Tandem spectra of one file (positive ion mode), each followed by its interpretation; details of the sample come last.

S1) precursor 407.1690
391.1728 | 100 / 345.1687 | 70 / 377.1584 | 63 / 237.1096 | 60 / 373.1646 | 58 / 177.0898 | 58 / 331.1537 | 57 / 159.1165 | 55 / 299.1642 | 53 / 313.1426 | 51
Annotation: Ion formula C21H27O8+; adduct and structure open. This scan alone may not settle the call. It comes off at 7.0 min.
Fragment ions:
m/z 377.1584 C20H25O7+
m/z 345.1687 C20H25O5+
m/z 331.1537 C19H23O5+
m/z 313.1426 C19H21O4+
m/z 299.1642 C19H23O3+
m/z 159.1165 C12H15+

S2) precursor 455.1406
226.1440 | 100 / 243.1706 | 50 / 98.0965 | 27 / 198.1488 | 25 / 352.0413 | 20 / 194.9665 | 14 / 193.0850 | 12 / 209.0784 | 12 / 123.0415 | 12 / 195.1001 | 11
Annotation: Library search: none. Formula: undetermined. Low-mass fragments fit 98.0965 C6H12N+. It comes off at 7.1 min.

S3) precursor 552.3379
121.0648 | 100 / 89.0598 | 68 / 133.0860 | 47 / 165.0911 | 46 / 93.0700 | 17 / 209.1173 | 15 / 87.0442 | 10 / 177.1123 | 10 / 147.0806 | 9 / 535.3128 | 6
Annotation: Likely OCCOCCOCCOCCOCCOCCOCCOCCOCCOCCOc1ccccc1 (C26H46O11, [M+NH4]+). Class: Phenol ethers. It comes off at 7.1 min.
Ranked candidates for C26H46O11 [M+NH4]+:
OCCOCCOCCOCCOCCOCCOCCOCCOCCOCCOc1ccccc1: 0.74
none of these: 0.26
Fragment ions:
m/z 535.3128 C26H47O11+
m/z 209.1173 C12H17O3+
m/z 177.1123 C8H17O4+
m/z 165.0911 C10H13O2+
m/z 147.0806 C10H11O+
m/z 133.0860 C6H13O3+
m/z 121.0648 C8H9O+
m/z 93.0700 C7H9+
m/z 89.0598 C4H9O2+
m/z 87.0442 C4H7O2+

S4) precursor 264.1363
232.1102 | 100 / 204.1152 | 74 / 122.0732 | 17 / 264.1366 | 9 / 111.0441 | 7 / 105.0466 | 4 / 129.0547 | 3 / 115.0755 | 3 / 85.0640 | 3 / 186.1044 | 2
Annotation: Ion formula probably C12H23ClNO3+. It comes off at 7.1 min.
Fragment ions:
m/z 264.1366 precursor
m/z 232.1102 C11H19ClNO2+
m/z 204.1152 C10H19ClNO+
m/z 122.0732 C5H13ClN+
m/z 111.0441 C6H7O2+
m/z 105.0466 C5H10Cl+

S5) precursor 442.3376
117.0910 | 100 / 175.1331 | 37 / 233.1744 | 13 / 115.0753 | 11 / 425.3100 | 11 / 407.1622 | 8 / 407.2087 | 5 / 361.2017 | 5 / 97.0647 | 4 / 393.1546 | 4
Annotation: Likely PPG (7), CC(O)COC(C)COC(C)COC(C)COC(C)COC(C)COC(C)CO (C21H44O8, [M+NH4]+). Class: Organooxygen compounds. It comes off at 7.1 min.
Ranked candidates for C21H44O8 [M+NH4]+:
PPG (7), CC(O)COC(C)COC(C)COC(C)COC(C)COC(C)COC(C)CO: 0.72
CC(O)COCC(C)OCC(C)OCC(C)OCC(C)OCC(C)OCC(C)O: 0.04
none of these: 0.24
Fragment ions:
m/z 425.3100 C21H45O8+
m/z 233.1744 C12H25O4+
m/z 175.1331 C9H19O3+
m/z 117.0910 C6H13O2+
m/z 115.0753 C6H11O2+
m/z 97.0647 C6H9O+

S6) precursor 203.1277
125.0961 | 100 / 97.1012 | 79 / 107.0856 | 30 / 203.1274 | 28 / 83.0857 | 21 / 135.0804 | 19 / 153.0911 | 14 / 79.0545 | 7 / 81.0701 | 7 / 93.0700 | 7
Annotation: [M+H]+ of C10H18O4; best candidate, uncertain: COC(=O)CCCCCCCC(=O)O. It comes off at 7.1 min.
Ranked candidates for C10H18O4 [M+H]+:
COC(=O)CCCCCCCC(=O)O: 0.65
Sebacic acid, O=C(O)CCCCCCCCC(=O)O: 0.09
none of these: 0.26
Fragment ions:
m/z 203.1274 precursor
m/z 153.0911 C9H13O2+
m/z 135.0804 C9H11O+
m/z 125.0961 C8H13O+
m/z 107.0856 C8H11+
m/z 97.1012 C7H13+
m/z 93.0700 C7H9+
m/z 83.0857 C6H11+
m/z 81.0701 C6H9+
m/z 79.0545 C6H7+

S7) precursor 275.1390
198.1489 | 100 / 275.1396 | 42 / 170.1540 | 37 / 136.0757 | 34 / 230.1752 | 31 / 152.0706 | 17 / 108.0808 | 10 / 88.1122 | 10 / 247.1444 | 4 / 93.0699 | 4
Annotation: Ion formula C15H19N2O3+; adduct and structure open. This scan alone may not settle the call. Much of the strong signal is not assigned to this ion. It comes off at 7.1 min.

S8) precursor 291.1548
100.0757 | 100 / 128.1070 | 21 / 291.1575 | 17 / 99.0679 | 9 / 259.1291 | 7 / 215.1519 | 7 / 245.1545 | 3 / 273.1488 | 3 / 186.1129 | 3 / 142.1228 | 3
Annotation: Ion formula probably C12H23N2O6+. It comes off at 7.1 min.
Ranked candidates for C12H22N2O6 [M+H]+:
O=C(O)CN1CCOCCN(CC(=O)O)CCOCC1: 0.13
none of these: 0.87
Fragment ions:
m/z 291.1575 precursor
m/z 259.1291 C11H19N2O5+
m/z 128.1070 C7H14NO+
m/z 100.0757 C5H10NO+

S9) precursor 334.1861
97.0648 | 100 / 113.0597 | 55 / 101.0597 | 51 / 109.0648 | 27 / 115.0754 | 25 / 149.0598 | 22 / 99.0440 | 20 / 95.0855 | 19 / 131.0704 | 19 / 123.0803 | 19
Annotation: Likely formula C15H24O7 ([M+NH4]+, ion C15H28NO7+). It comes off at 7.2 min.
Ranked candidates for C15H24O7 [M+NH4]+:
CC1(C)OCC(C2OC(C)(C)OC2C2OC(C)(C)OC2=O)O1: 0.11
none of these: 0.89
Fragment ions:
m/z 149.0598 C9H9O2+
m/z 131.0704 C6H11O3+
m/z 123.0803 C8H11O+
m/z 115.0754 C6H11O2+
m/z 113.0597 C6H9O2+
m/z 109.0648 C7H9O+
m/z 101.0597 C5H9O2+
m/z 99.0440 C5H7O2+
m/z 97.0648 C6H9O+
m/z 95.0855 C7H11+

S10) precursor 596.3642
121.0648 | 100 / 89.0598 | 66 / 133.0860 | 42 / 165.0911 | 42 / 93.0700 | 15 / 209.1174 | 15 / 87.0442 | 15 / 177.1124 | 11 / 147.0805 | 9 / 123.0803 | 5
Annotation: Likely OCCOCCOCCOCCOCCOCCOCCOCCOCCOCCOCCOc1ccccc1 (C28H50O12, [M+NH4]+). Class: Phenol ethers. It comes off at 7.2 min.
Ranked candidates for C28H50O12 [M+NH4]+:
OCCOCCOCCOCCOCCOCCOCCOCCOCCOCCOCCOc1ccccc1: 0.77
none of these: 0.23
Fragment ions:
m/z 209.1174 C12H17O3+
m/z 177.1124 C8H17O4+
m/z 165.0911 C10H13O2+
m/z 147.0805 C10H11O+
m/z 133.0860 C6H13O3+
m/z 123.0803 C8H11O+
m/z 121.0648 C8H9O+
m/z 93.0700 C7H9+
m/z 89.0598 C4H9O2+
m/z 87.0442 C4H7O2+

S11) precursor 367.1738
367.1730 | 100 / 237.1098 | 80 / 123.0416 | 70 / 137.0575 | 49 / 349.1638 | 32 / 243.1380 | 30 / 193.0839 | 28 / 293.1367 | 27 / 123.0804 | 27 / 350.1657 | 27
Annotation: Ion formula C19H27O7+; adduct and structure open. This scan alone may not settle the call. It comes off at 7.2 min.

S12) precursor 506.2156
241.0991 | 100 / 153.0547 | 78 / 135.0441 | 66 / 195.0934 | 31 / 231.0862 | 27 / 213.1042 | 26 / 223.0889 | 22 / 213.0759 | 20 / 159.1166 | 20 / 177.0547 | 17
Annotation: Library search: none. Tentative formulas, best first: C22H37NO10P+ (score 0.19, explains 100%). Low-mass fragments fit 159.1166 C12H15+, 153.0547 C8H9O3+. It comes off at 7.2 min.

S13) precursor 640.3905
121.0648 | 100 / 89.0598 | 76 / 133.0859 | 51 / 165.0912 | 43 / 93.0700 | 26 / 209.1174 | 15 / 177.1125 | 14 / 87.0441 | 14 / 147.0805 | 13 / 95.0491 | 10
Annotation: Likely OCCOCCOCCOCCOCCOCCOCCOCCOCCOCCOCCOCCOc1ccccc1 (C30H54O13, [M+NH4]+). Class: Phenol ethers. It comes off at 7.2 min.
Ranked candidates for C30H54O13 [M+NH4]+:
OCCOCCOCCOCCOCCOCCOCCOCCOCCOCCOCCOCCOc1ccccc1: 0.75
none of these: 0.25
Fragment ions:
m/z 209.1174 C12H17O3+
m/z 177.1125 C8H17O4+
m/z 165.0912 C10H13O2+
m/z 147.0805 C10H11O+
m/z 133.0859 C6H13O3+
m/z 121.0648 C8H9O+
m/z 95.0491 C6H7O+
m/z 93.0700 C7H9+
m/z 89.0598 C4H9O2+
m/z 87.0441 C4H7O2+

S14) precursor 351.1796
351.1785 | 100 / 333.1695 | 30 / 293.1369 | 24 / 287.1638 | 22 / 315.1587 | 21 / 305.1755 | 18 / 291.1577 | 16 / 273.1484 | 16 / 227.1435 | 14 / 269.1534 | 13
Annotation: Likely formula C19H26O6 ([M+H]+, ion C19H27O6+). It comes off at 7.3 min.
Fragment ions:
m/z 351.1785 precursor
m/z 333.1695 C19H25O5+
m/z 315.1587 C19H23O4+
m/z 305.1755 C18H25O4+
m/z 287.1638 C18H23O3+
m/z 273.1484 C17H21O3+
m/z 269.1534 C18H21O2+
m/z 227.1435 C16H19O+

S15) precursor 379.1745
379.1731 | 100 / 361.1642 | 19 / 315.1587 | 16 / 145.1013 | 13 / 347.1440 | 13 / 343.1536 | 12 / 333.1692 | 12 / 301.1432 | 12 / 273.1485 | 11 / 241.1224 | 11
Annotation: Likely formula C20H26O7 ([M+H]+, ion C20H27O7+). It comes off at 7.3 min.
Fragment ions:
m/z 379.1731 precursor
m/z 361.1642 C20H25O6+
m/z 343.1536 C20H23O5+
m/z 333.1692 C19H25O5+
m/z 315.1587 C19H23O4+
m/z 301.1432 C18H21O4+
m/z 273.1485 C17H21O3+
m/z 241.1224 C16H17O2+
m/z 145.1013 C11H13+

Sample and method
Source given for the study: environmental samples
Mass spectrometer: Q Exactive
Setting: dark incubation experiment
Extract: PPL solid-phase extraction, methanol eluate
Material: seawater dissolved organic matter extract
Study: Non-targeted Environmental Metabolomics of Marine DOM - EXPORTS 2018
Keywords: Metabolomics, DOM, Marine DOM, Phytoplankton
